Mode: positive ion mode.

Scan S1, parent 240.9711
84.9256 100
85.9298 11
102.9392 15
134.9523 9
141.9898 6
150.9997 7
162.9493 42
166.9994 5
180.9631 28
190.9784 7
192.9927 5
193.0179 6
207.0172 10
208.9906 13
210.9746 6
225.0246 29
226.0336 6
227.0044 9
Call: Likely inorganic or metal-containing ion. A better scan would help confirm this. (p = 0.78). Eluted at 4.9 min.

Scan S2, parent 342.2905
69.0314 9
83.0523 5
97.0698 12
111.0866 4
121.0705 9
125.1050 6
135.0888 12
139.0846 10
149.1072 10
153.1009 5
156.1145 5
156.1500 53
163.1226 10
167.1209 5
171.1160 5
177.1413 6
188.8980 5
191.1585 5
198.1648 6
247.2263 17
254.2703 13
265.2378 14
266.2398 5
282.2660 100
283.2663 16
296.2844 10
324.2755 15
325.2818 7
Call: Neutral losses: H2O to 324.2755, C2H4O2 to 282.2660. Eluted at 5.4 min.

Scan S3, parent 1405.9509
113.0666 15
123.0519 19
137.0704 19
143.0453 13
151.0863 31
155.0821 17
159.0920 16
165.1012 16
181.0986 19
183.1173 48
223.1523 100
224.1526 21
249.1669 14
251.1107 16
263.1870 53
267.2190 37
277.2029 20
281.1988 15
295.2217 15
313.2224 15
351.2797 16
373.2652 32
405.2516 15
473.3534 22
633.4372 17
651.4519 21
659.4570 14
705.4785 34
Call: Ion formula C78H133O21+; adduct and structure open. A better scan would help confirm this. Some main peaks are unassigned, so the spectrum may be mixed. Eluted at 6.2 min.

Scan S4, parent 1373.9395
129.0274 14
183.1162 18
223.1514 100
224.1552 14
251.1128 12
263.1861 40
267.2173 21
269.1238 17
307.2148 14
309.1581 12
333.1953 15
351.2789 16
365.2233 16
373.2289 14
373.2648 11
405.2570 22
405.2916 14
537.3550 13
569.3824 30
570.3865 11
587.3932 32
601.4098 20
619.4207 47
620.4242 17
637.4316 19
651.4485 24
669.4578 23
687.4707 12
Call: Likely Symplocolide A, COC1CC(O)CC(=O)OC(C(C)C(O)C(C)CCC2CC(OC)CC(C)O2)C(C)C(O)CC(O)C(C)C(OC)CC2CC=CC(CC(OC)CC(O)CC(=O)OC(C(C)C(O)C(C)CCC3CC(OC)CC(C)O3)C(C)C(O)CC(O)C(C)C(OC)CC3CC=CC(C1)O3)O2 (C74H132O22, [M+H]+). Some main peaks are unassigned, so the spectrum may be mixed. Eluted at 6.8 min.

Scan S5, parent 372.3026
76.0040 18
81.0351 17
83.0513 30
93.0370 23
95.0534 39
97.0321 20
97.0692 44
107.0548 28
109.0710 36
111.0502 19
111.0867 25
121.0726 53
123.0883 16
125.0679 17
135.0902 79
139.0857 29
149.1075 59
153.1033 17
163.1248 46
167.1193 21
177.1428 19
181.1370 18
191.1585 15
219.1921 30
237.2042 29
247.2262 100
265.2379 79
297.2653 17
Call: Neutral losses: C2H5NO2 to 297.2653. Eluted at 7.0 min.

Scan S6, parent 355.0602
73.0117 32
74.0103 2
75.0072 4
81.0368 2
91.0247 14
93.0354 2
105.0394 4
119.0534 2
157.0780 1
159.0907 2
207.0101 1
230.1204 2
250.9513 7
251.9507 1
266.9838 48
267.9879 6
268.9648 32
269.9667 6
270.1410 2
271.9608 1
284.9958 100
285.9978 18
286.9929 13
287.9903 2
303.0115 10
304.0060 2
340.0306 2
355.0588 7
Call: Formula candidates: C12H16N2NaO7S+ (69% of fragment height). Neutral losses: C5H8 to 286.9929. Eluted at 7.2 min.

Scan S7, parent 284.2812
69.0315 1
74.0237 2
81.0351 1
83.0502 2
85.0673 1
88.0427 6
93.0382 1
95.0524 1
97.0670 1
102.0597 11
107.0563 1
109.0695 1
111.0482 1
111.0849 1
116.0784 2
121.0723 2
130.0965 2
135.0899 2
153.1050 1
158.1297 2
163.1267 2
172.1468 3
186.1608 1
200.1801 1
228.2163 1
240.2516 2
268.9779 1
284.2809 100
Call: Unknown. Eluted at 7.3 min.

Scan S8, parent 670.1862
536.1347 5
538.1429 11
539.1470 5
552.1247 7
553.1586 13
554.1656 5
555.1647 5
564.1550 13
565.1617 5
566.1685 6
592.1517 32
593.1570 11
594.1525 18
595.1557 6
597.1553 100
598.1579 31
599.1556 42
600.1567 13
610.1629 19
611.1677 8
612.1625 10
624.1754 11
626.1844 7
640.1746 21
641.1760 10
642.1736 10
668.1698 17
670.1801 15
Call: Neutral losses: CH2O2 to 624.1754, C2H4O2 to 610.1629. Eluted at 7.3 min.

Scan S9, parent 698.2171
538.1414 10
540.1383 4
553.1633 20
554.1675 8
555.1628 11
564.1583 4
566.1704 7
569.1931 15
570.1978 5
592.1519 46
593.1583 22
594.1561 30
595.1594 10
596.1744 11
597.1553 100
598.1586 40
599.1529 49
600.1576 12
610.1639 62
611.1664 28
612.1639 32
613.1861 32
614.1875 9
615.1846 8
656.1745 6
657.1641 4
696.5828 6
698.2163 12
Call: Formula candidates: C25H41NNaO20+ (100% of fragment height). Eluted at 7.5 min.

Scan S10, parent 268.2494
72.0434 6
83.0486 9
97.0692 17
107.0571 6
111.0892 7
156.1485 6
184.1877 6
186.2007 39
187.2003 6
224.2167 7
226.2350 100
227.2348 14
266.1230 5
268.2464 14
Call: Neutral losses: C2H2O to 226.2350. Eluted at 12.2 min.

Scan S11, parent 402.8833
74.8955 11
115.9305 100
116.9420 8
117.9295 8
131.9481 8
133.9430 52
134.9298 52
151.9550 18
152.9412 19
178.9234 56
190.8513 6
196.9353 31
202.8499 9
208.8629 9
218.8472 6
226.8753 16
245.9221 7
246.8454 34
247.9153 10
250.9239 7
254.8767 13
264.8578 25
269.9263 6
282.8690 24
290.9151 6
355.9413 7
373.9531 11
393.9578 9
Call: Likely inorganic or metal-containing ion. (p = 0.80). Eluted at 12.5 min.

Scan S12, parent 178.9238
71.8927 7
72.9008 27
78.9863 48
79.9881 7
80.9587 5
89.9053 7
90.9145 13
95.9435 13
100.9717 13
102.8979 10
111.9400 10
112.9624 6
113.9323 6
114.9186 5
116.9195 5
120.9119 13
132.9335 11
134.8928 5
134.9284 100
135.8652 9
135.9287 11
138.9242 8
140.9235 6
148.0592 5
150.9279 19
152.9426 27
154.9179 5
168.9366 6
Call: Likely inorganic or metal-containing ion. (p = 0.80). Eluted at 12.5 min.

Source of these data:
Source: Rivulariaceae (cyanobacteria)
Acquired on: maXis
Preparation in this study: Cyanobacteria extracts and SPE fractions; UltiMate 3000 UPLC, Kinetex 1.7 um C18 column (50x2.1 mm), maXis Impact HD Q-TOF, ESI.
Method: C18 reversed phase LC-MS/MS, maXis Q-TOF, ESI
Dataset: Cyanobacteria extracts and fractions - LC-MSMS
Keywords: Rivulariaceae, Cyanobacteria
MassIVE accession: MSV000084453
